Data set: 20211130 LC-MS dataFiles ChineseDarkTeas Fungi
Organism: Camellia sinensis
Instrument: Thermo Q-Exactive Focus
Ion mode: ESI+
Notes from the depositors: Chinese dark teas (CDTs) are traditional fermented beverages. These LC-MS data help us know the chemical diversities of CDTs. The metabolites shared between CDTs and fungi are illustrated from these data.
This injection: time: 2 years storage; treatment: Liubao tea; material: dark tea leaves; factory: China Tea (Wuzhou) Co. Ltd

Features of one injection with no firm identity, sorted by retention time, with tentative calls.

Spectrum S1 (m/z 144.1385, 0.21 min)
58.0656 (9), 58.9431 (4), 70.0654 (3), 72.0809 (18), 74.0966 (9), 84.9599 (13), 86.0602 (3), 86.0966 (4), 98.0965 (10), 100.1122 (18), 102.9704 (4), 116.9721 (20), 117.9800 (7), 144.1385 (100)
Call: Composition C8H18NO+; not identified further. Estimated probability 0.91.
Peak formulas, by exact mass: 144.1385 C8H18NO+ precursor; 100.1122 C6H14N+ (loss of C2H4O); 98.0965 C6H12N+ (loss of C2H6O); 86.0966 C5H12N+ (loss of C3H6O); 86.0602 C4H8NO+ (loss of C4H10); 74.0966 C4H12N+ (loss of C4H6O); 72.0809 C4H10N+ (loss of C4H8O); 70.0654 C4H8N+ (loss of C4H10O); 58.0656 C3H8N+ (loss of C5H10O)

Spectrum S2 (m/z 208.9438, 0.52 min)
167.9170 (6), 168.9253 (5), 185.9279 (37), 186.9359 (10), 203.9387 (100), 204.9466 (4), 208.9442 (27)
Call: Likely inorganic or metal-containing ion. Estimated probability 0.80.

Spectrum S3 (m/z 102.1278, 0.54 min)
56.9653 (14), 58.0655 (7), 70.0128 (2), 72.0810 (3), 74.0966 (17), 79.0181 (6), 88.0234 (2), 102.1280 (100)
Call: Likely Triethylamine, CCN(CC)CC (C6H15N, [M+H]+). Class: Organonitrogen compounds. Estimated probability 0.71.
Ranked candidates for C6H15N [M+H]+: Triethylamine, CCN(CC)CC (0.71); other (0.29)
Peak formulas, by exact mass: 102.1280 C6H16N+ precursor; 74.0966 C4H12N+ (loss of C2H4); 72.0810 C4H10N+ (loss of C2H6); 58.0655 C3H8N+ (loss of C3H8)

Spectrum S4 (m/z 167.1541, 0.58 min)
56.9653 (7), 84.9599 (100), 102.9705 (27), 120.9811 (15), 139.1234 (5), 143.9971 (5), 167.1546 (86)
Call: Tentative composition C10H19N2+. The call may need more than this one scan. Some main peaks are unassigned, so the spectrum may be mixed.

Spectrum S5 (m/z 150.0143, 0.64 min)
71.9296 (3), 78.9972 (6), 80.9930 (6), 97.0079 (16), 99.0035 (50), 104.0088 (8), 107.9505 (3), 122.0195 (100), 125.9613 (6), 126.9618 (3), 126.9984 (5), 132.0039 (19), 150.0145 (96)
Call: Neutral losses: H2O to 132.0039, CO to 122.0195.

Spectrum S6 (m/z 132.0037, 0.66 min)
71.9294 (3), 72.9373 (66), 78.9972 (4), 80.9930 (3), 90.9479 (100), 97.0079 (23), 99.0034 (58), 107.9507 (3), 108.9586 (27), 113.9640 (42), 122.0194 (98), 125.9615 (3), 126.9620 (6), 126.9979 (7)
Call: Likely inorganic or metal-containing ion. Estimated probability 0.80.

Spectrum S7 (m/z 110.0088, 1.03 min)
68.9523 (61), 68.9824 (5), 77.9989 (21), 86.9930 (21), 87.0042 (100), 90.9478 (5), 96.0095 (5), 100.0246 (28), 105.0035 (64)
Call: Likely magnesium adduct ion: MgC3H4NO2+. Estimated probability 0.67.

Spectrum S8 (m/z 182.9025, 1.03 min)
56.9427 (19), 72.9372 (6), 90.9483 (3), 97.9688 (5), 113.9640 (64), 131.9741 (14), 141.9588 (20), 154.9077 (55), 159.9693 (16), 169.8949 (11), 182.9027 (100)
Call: Likely inorganic or metal-containing ion. Estimated probability 0.80.

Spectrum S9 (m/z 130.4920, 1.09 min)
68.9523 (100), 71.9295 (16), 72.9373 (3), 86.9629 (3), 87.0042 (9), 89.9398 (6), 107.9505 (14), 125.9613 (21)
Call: Likely inorganic or metal-containing ion. Estimated probability 0.80.

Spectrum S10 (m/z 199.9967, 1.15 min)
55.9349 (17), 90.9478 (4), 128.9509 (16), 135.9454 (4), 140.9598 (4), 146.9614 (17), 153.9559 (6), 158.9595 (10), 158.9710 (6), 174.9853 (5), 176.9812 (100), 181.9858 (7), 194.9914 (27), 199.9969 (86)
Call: Likely inorganic or metal-containing ion. Estimated probability 0.80.

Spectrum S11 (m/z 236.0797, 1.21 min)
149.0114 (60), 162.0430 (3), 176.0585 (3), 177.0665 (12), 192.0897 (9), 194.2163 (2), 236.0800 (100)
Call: [M+K]+ of C9H15N3O2; best candidate, uncertain: Hercynine, C[N+](C)(C)C(Cc1cnc[nH]1)C(=O)[O-]. Class: Carboxylic acids and derivatives. Another ion of the same compound would help confirm this. Estimated probability 0.65.
Peak formulas, by exact mass: 236.0800 C9H15KN3O2+ precursor; 192.0897 C8H15KN3+ (loss of CO2); 176.0585 C7H11KN3+ (loss of C2H4O2); 162.0430 C6H9KN3+ (loss of C3H6O2); 149.0114 C5H6KN2O+ (loss of C4H9NO)

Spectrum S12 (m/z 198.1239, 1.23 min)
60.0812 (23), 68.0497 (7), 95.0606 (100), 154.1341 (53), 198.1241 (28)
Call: Likely Hercynine, C[N+](C)(C)C(Cc1cnc[nH]1)C(=O)[O-] (C9H15N3O2, [M+H]+). Class: Carboxylic acids and derivatives. Estimated probability 0.71.
Ranked candidates for C9H15N3O2 [M+H]+: Hercynine, C[N+](C)(C)C(Cc1cnc[nH]1)C(=O)[O-] (0.71); other (0.29)
Peak formulas, by exact mass: 198.1241 C9H16N3O2+ precursor; 154.1341 C8H16N3+ (loss of CO2); 95.0606 C5H7N2+; 68.0497 C4H6N+; 60.0812 C3H10N+ protonated trimethylamine

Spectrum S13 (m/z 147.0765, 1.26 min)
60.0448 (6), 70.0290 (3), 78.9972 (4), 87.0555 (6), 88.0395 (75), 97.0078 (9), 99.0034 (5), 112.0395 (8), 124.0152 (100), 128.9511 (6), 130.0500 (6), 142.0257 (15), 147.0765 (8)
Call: Likely formula C5H10N2O3 ([M+H]+, ion C5H11N2O3+). Some main peaks are unassigned, so the spectrum may be mixed.

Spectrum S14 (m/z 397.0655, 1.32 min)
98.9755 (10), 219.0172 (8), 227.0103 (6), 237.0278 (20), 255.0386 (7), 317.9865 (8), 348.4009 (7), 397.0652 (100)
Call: Likely calcium adduct ion: CaC12H21O12+. A better scan would help confirm this. Estimated probability 0.76.

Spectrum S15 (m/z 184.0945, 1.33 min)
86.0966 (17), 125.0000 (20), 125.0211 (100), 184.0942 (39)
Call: [M+Na]+ of C7H15NO3; best candidate, uncertain: Carnitine, C[N+](C)(C)CC(O)CC(=O)O. Estimated probability 0.64.
Ranked candidates for C7H16NO3 [M+Na]+: Carnitine, C[N+](C)(C)CC(O)CC(=O)O (0.64); other (0.36)
Peak formulas, by exact mass: 184.0942 C7H15NNaO3+ precursor; 125.0211 C4H6NaO3+ (loss of C3H9N); 86.0966 C5H12N+ (loss of C2H3NaO3)

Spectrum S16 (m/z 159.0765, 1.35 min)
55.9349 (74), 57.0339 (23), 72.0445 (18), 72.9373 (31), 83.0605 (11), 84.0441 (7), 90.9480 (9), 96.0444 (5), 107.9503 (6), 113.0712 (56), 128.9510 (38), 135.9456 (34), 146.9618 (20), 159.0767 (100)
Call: Tentative composition C6H11N2O3+.

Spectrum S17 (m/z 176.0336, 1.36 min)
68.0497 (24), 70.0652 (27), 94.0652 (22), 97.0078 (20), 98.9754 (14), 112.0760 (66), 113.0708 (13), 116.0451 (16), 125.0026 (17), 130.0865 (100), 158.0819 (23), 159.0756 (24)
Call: Low-mass fragments fit 113.0708 C5H9N2O+, 68.0497 C4H6N+.

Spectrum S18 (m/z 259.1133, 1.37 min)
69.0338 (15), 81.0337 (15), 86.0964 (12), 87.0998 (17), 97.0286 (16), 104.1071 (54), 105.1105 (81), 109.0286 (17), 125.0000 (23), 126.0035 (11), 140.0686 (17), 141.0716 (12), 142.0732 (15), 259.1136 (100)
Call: Composition C8H21NO6P+; not identified further. The selected precursor is its M+1 isotope peak.

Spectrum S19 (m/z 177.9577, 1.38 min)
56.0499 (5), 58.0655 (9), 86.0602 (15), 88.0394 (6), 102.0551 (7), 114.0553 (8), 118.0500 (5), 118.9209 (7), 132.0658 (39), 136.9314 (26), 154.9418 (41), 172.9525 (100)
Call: Likely inorganic or metal-containing ion. A better scan would help confirm this. Estimated probability 0.78.

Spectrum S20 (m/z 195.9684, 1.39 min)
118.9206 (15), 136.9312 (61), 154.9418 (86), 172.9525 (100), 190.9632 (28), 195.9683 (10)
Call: Likely inorganic or metal-containing ion. Estimated probability 0.80.

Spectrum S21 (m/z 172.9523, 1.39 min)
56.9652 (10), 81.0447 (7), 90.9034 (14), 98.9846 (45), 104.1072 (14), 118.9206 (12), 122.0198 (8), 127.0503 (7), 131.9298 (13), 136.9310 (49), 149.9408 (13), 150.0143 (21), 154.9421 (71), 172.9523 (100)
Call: Likely inorganic or metal-containing ion. Estimated probability 0.80.

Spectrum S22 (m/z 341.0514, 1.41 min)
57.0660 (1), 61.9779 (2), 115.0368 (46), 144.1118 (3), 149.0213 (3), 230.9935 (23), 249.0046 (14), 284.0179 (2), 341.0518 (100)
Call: [M+Na]+ of C9H18O10S; a weak lead is O=S(=O)(O)CC1OC(OCC(O)CO)C(O)C(O)C1O or something close to it. Class: Glycerolipids. Estimated probability 0.70.
Ranked candidates for C9H18O10S [M+Na]+: O=S(=O)(O)CC1OC(OCC(O)CO)C(O)C(O)C1O (0.70); O=S(=O)(O)CC1OC(OC(CO)CO)C(O)C(O)C1O (0.13); other (0.17)
Peak formulas, by exact mass: 341.0518 C9H18NaO10S+ precursor; 249.0046 C6H10NaO7S+ (loss of C3H8O3); 115.0368 C3H8NaO3+

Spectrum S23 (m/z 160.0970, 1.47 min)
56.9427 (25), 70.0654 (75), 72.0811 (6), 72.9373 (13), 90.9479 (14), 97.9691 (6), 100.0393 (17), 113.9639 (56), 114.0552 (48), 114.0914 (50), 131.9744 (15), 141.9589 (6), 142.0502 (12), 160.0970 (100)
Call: Likely formula C7H13NO3 ([M+H]+, ion C7H14NO3+). Estimated probability 0.89.
Ranked candidates for C7H13NO3 [M+H]+: Medicanine, O=C(O)C1CCN1CCCO (0.42); 1-(2-hydroxyethyl)pyrrolidine-2-carboxylic acid, O=C(O)C1CCCN1CCO (0.06); 1-(1-hydroxyethyl)pyrrolidine-2-carboxylic acid, CC(O)N1CCCC1C(=O)O (0.05); other (0.47)
Peak formulas, by exact mass: 160.0970 C7H14NO3+ precursor; 114.0914 C6H12NO+ (loss of CH2O2); 114.0552 C5H8NO2+ (loss of C2H6O); 100.0393 C4H6NO2+ (loss of C3H8O); 72.0811 C4H10N+ (loss of C3H4O3); 70.0654 C4H8N+ (loss of C3H6O3)

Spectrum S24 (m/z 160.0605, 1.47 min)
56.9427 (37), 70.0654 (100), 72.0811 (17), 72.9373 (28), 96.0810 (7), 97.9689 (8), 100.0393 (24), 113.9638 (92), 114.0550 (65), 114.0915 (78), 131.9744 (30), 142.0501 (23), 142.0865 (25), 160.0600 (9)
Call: Composition C6H10NO4+; not identified further.

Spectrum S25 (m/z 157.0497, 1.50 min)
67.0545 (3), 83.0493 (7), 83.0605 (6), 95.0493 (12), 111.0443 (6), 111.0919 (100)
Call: Composition C7H9O4+; not identified further. Some main peaks are unassigned, so the spectrum may be mixed.

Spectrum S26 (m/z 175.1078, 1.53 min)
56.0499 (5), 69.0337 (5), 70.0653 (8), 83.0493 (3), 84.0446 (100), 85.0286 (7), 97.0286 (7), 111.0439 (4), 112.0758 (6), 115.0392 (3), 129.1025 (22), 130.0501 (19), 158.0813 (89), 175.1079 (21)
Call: Likely Theanine, CCNC(=O)CCC(N)C(=O)O (C7H14N2O3, [M+H]+). Class: Carboxylic acids and derivatives. Estimated probability 0.88.
Ranked candidates for C7H14N2O3 [M+H]+: Theanine, CCNC(=O)CCC(N)C(=O)O (0.88); other (0.12)
Peak formulas, by exact mass: 175.1079 C7H15N2O3+ precursor; 158.0813 C7H12NO3+ (loss of NH3); 130.0501 C5H8NO3+ (loss of C2H7N); 129.1025 C6H13N2O+ (loss of CH2O2); 112.0758 C6H10NO+ (loss of CH5NO2); 97.0286 C5H5O2+ (loss of C2H10N2O); 85.0286 C4H5O2+ (loss of C3H10N2O); 84.0446 C4H6NO+ (loss of C3H9NO2); 70.0653 C4H8N+; 69.0337 C4H5O+; 56.0499 C3H6N+

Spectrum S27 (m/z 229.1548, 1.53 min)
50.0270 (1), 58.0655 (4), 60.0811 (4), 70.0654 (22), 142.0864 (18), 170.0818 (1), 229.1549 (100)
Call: [M]+ of C11H21N2O3; a weak lead is Tmap, CC(C(=O)N1CCCC1C(=O)[O-])[N+](C)(C)C or something close to it. Class: Carboxylic acids and derivatives. Estimated probability 0.51.
Ranked candidates for C11H20N2O3 [M]+: Tmap, CC(C(=O)N1CCCC1C(=O)[O-])[N+](C)(C)C (0.45); other (0.55)
Peak formulas, by exact mass: 229.1549 C11H21N2O3+ precursor; 170.0818 C8H12NO3+ (loss of C3H9N); 142.0864 C7H12NO2+ (loss of C4H9NO); 70.0654 C4H8N+; 60.0811 C3H10N+; 58.0655 C3H8N+

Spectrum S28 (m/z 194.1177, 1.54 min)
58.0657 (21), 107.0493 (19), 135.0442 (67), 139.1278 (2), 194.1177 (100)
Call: [M]+ of C11H16NO2; a weak lead is (4-carboxyphenyl)methyl-trimethylazanium, C[N+](C)(C)Cc1ccc(C(=O)O)cc1 or something close to it. Estimated probability 0.52.
Ranked candidates for C11H16NO2 [M]+: (4-carboxyphenyl)methyl-trimethylazanium, C[N+](C)(C)Cc1ccc(C(=O)O)cc1 (0.35); (3-carboxyphenyl)methyl-trimethylazanium, C[N+](C)(C)Cc1cccc(C(=O)O)c1 (0.06); other (0.59)
Peak formulas, by exact mass: 194.1177 C11H16NO2+ precursor; 135.0442 C8H7O2+ (loss of C3H9N); 107.0493 C7H7O+ (loss of C4H9NO); 58.0657 C3H8N+

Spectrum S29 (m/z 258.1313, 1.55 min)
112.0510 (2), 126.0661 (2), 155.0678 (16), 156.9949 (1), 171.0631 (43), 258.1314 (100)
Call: Composition C10H21NNaO5+; not identified further. A better scan would help confirm this. Estimated probability 0.91.
Peak formulas, by exact mass: 258.1314 C10H21NNaO5+ precursor; 171.0631 C6H12NaO4+ (loss of C4H9NO); 155.0678 C6H12NaO3+
